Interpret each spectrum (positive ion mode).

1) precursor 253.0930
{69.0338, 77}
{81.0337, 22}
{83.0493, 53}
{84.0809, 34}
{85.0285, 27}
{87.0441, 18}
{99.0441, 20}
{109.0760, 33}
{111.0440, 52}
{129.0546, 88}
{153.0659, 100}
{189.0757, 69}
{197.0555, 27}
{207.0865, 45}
Likely formula C10H12N4O4 ([M+H]+, ion C10H13N4O4+). A better scan would help confirm this. Retention time: 0.3 min.
Ranked candidates for C10H12N4O4 [M+H]+: Deoxyinosine, O=c1[nH]cnc2c1ncn2C1CC(O)C(CO)O1: 15%; O=c1[nH]cnc2c1ncn2C1COC(CO)C1O: 3%; none of these: 82%
Peaks: m/z 69.0338 C4H5O+; m/z 81.0337 C5H5O+; m/z 83.0493 C5H7O+; m/z 84.0809 C5H10N+; m/z 85.0285 C4H5O2+; m/z 87.0441 C4H7O2+; m/z 99.0441 C5H7O2+; m/z 109.0760 C6H9N2+; m/z 111.0440 C6H7O2+; m/z 129.0546 C6H9O3+; m/z 153.0659 C7H9N2O2+; m/z 197.0555 C8H9N2O4+ (C2H4N2 lost); m/z 207.0865 C9H11N4O2+ (CH2O2 lost)

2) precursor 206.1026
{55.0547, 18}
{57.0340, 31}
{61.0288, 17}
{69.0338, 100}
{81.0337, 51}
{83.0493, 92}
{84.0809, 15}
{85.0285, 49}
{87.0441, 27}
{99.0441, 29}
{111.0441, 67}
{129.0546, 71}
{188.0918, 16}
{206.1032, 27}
Likely formula C8H15NO5 ([M+H]+, ion C8H16NO5+). A better scan would help confirm this. Retention time: 0.3 min.
Ranked candidates for C8H15NO5 [M+H]+: 1-Deoxy-N-acetylglucosamine, CC(=O)NC1COC(CO)C(O)C1O: 5%; 2-(Acetylamino)-2,6-Dideoxy-Alpha-Galactopyranose, CC(=O)NC1C(O)OC(C)C(O)C1O: 5%; 4-acetamido-4,6-dideoxy-galactose, CC(=O)NC1C(C)OC(O)C(O)C1O: 5%; none of these: 85%
Peaks: m/z 55.0547 C4H7+; m/z 57.0340 C3H5O+; m/z 61.0288 C2H5O2+; m/z 69.0338 C4H5O+; m/z 81.0337 C5H5O+; m/z 83.0493 C5H7O+; m/z 84.0809 C5H10N+; m/z 85.0285 C4H5O2+; m/z 87.0441 C4H7O2+; m/z 99.0441 C5H7O2+; m/z 111.0441 C6H7O2+ (C2H9NO3 lost); m/z 129.0546 C6H9O3+ (C2H7NO2 lost); m/z 188.0918 C8H14NO4+ (H2O lost); m/z 206.1032 C8H16NO5+ (precursor)

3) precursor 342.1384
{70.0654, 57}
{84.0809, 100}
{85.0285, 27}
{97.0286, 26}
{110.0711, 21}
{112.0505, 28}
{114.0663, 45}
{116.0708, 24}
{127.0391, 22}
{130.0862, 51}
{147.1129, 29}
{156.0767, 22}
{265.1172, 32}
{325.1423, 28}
Likely formula C12H23NO10 ([M+H]+, ion C12H24NO10+). A better scan would help confirm this. Retention time: 0.4 min.
Ranked candidates for C12H23NO10 [M+H]+: Trehalosamine, NC1C(OC2OC(CO)C(O)C(O)C2O)OC(CO)C(O)C1O: 6%; NC1C(O)C(CO)OC(OC2C(O)OC(CO)C(O)C2O)C1O: 3%; NC1C(OC2(CO)OC(CO)C(O)C2O)OC(CO)C(O)C1O: 3%; none of these: 88%
Peaks: m/z 70.0654 C4H8N+; m/z 84.0809 C5H10N+; m/z 85.0285 C4H5O2+; m/z 97.0286 C5H5O2+; m/z 116.0708 C5H10NO2+; m/z 127.0391 C6H7O3+; m/z 130.0862 C6H12NO2+

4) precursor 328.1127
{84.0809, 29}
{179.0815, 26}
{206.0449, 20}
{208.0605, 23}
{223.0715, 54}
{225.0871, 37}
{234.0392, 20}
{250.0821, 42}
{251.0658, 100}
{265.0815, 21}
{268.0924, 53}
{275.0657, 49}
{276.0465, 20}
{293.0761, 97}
Reads as metal adduct ion. Retention time: 0.3 min.

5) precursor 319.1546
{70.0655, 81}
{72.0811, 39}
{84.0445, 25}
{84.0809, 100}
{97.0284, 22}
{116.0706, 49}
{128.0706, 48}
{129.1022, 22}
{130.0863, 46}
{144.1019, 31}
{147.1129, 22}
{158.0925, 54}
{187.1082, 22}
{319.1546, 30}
Fragments with one fitting formula: 116.0706 C5H10NO2+, 84.0809 C5H10N+, 84.0445 C4H6NO+, 72.0811 C4H10N+, 70.0655 C4H8N+. No formula scored well. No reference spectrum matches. Retention time: 0.4 min.

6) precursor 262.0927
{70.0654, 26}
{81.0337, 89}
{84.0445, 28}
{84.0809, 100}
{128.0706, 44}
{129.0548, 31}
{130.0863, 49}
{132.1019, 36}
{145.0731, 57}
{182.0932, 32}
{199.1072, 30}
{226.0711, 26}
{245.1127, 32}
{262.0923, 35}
Likely formula C10H15NO7 ([M+H]+, ion C10H16NO7+). Retention time: 0.3 min.
Peaks: m/z 70.0654 C4H8N+; m/z 81.0337 C5H5O+; m/z 84.0445 C4H6NO+; m/z 84.0809 C5H10N+; m/z 128.0706 C6H10NO2+; m/z 129.0548 C6H9O3+; m/z 130.0863 C6H12NO2+; m/z 132.1019 C6H14NO2+; m/z 226.0711 C10H12NO5+ (2 H2O lost); m/z 262.0923 C10H16NO7+ (precursor)

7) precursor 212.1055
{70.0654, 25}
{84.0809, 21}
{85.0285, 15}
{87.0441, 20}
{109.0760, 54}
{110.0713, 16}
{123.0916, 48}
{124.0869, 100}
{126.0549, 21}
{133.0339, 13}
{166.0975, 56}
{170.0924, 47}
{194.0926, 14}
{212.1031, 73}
Fragments with one fitting formula: 84.0809 C5H10N+, 70.0654 C4H8N+. No formula scored well. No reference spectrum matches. Retention time: 0.3 min.

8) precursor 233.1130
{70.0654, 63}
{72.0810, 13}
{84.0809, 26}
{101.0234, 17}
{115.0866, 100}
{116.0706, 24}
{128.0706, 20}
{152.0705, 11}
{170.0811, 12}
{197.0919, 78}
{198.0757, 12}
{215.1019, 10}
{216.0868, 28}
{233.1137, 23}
[M+H]+ of C9H16N2O5; best candidate, uncertain: N2-Succinyl-ornithine, NCCCC(NC(=O)CCC(=O)O)C(=O)O. Likely class: Carboxylic acids and derivatives. Retention time: 0.3 min.
Ranked candidates for C9H16N2O5 [M+H]+: N2-Succinyl-ornithine, NCCCC(NC(=O)CCC(=O)O)C(=O)O: 64%; none of these: 36%
Peaks: m/z 70.0654 C4H8N+; m/z 72.0810 C4H10N+; m/z 84.0809 C5H10N+; m/z 101.0234 C4H5O3+; m/z 115.0866 C5H11N2O+; m/z 116.0706 C5H10NO2+; m/z 128.0706 C6H10NO2+; m/z 152.0705 C8H10NO2+ (CH7NO3 lost); m/z 170.0811 C8H12NO3+ (CH5NO2 lost); m/z 197.0919 C9H13N2O3+ (2 H2O lost); m/z 198.0757 C9H12NO4+ (H2O + NH3 lost); m/z 215.1019 C9H15N2O4+ (H2O lost); m/z 216.0868 C9H14NO5+ (NH3 lost); m/z 233.1137 C9H17N2O5+ (precursor)

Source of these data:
Source: Mus musculus
Acquired on: Q Exactive
Preparation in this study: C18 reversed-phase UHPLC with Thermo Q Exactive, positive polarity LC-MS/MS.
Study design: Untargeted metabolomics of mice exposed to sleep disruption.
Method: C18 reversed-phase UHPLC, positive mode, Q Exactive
Strain: C57BL/6N
Treatment: sleep disruption (group not specified)
Title: ONR MouseStudy
